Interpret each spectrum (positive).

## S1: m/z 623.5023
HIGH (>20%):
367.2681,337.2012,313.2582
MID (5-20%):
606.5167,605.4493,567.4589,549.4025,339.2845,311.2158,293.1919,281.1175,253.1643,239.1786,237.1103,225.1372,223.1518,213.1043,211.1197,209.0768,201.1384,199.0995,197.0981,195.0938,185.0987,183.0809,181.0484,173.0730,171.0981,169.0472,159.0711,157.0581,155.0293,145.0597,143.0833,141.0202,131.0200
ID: Ion formula C41H67O4+; adduct and structure open. This scan alone may not settle the call. Some main peaks are unassigned, so the spectrum may be mixed. tR 24.3 min.

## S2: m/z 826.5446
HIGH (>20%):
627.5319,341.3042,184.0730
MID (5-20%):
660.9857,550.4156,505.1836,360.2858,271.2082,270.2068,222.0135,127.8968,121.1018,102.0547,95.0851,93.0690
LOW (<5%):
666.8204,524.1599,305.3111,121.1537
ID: By mass alone: 121.1018 C9H13+, 102.0547 C4H8NO2+, 95.0851 C7H11+. No formula scored well. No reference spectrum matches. tR 24.4 min.

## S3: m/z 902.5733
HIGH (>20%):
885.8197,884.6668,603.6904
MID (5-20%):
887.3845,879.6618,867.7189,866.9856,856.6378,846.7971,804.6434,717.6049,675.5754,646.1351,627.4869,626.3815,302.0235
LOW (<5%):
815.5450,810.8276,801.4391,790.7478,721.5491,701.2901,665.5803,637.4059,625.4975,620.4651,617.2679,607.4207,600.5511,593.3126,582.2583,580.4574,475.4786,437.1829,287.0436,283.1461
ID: Best ion formula, uncertain: C47H85NO13P+. Some main peaks are unassigned, so the spectrum may be mixed. tR 24.8 min.

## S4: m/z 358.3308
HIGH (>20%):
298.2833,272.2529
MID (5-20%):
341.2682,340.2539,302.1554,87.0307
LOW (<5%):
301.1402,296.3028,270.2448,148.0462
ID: Best ion formula, uncertain: C21H44NO3+. Some main peaks are unassigned, so the spectrum may be mixed. tR 24.6 min.

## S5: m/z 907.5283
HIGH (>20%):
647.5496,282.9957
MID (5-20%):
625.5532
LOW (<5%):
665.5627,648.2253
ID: Tentatively the lipid PI 40:8 (C49H79O13P, [M+H]+). This scan alone may not settle the call. Estimated probability 0.62. tR 24.9 min.
Fragment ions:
- 647.5496 = C41H76O3P+
- 625.5532 = C42H73O3+

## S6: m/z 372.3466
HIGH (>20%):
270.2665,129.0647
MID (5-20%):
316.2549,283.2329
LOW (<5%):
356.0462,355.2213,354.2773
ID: Best ion formula, uncertain: C22H46NO3+. This scan alone may not settle the call. Some main peaks are unassigned, so the spectrum may be mixed. tR 24.6 min.

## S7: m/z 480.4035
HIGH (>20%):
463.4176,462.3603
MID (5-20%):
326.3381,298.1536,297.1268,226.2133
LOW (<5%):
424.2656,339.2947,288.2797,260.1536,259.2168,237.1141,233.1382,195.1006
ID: Best ion formula, uncertain: C29H54NO4+. This scan alone may not settle the call. Some main peaks are unassigned, so the spectrum may be mixed. tR 24.7 min.

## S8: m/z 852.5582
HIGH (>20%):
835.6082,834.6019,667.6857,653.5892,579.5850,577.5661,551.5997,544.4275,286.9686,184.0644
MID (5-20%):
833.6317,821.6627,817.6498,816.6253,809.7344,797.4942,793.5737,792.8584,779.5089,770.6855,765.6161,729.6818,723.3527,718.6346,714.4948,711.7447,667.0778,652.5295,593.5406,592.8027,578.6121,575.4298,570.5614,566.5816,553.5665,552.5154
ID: Best ion formula, uncertain: C43H83NO13P+. This ion alone may not settle the call. tR 24.7 min.

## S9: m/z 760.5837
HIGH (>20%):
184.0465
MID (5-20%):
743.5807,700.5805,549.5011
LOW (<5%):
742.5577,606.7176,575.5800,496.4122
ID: Best ion formula, uncertain: C42H83NO8P+. This scan alone may not settle the call. tR 25.0 min.

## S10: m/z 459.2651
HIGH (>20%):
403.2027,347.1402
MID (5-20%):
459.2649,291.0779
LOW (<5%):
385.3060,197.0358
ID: Best ion formula, uncertain: C27H40O4P+. Estimated probability 0.54. tR 25.1 min.
Fragment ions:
- 459.2649 = C27H40O4P+ (precursor)
- 403.2027 = C23H32O4P+ (loss of C4H8)
- 347.1402 = C19H24O4P+
- 291.0779 = C15H16O4P+

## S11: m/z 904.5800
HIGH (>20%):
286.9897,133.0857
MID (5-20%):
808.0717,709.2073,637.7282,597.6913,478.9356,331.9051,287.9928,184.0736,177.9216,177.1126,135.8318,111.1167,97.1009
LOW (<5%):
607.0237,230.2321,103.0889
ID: By mass alone: 133.0857 C6H13O3+, 111.1167 C8H15+, 97.1009 C7H13+. Possible markers: 133.0857 (polyethylene glycol unit). No formula scored well. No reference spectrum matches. tR 24.9 min.

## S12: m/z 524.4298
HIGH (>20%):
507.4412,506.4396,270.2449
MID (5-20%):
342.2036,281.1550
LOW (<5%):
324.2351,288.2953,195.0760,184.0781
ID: Best ion formula, uncertain: C31H58NO5+. This scan alone may not settle the call. Some main peaks are unassigned, so the spectrum may be mixed. tR 24.9 min.

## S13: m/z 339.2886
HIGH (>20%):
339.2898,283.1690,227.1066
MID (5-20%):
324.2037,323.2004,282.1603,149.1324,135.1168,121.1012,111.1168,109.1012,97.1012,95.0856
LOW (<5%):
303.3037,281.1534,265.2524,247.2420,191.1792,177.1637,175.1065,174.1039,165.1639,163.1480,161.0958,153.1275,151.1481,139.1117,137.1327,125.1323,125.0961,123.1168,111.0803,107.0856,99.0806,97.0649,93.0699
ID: Ion formula C21H39O3+; adduct and structure open. tR 25.0 min.

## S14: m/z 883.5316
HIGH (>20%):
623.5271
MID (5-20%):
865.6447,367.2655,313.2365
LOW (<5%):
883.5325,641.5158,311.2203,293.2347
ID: Ion formula C47H80O13P+; adduct and structure open. This scan alone may not settle the call. tR 24.4 min.

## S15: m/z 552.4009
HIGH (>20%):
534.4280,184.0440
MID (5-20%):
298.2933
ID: Ion formula C28H59NO7P+; adduct and structure open. This scan alone may not settle the call. Some main peaks are unassigned, so the spectrum may be mixed. tR 25.0 min.

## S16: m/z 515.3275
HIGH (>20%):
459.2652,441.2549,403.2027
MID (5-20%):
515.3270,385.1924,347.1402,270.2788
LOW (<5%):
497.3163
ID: Best ion formula, uncertain: C31H48O4P+. Estimated probability 0.57. tR 24.3 min.
Fragment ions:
- 515.3270 = C31H48O4P+ (precursor)
- 459.2652 = C27H40O4P+ (loss of C4H8)
- 441.2549 = C27H38O3P+ (loss of C4H10O)
- 403.2027 = C23H32O4P+
- 385.1924 = C23H30O3P+
- 347.1402 = C19H24O4P+

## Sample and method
Species: Homo sapiens
Mass spectrometer: LTQ Orbitrap Velos
Preparation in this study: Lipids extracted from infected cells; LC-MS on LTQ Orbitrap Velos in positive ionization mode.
Material: cells
Time: 12 h post-infection
Method: lipidomics, positive ionization, LTQ Orbitrap Velos
Dose: MOI 5
Treatment: mock infection
Strain: 2B4
Study: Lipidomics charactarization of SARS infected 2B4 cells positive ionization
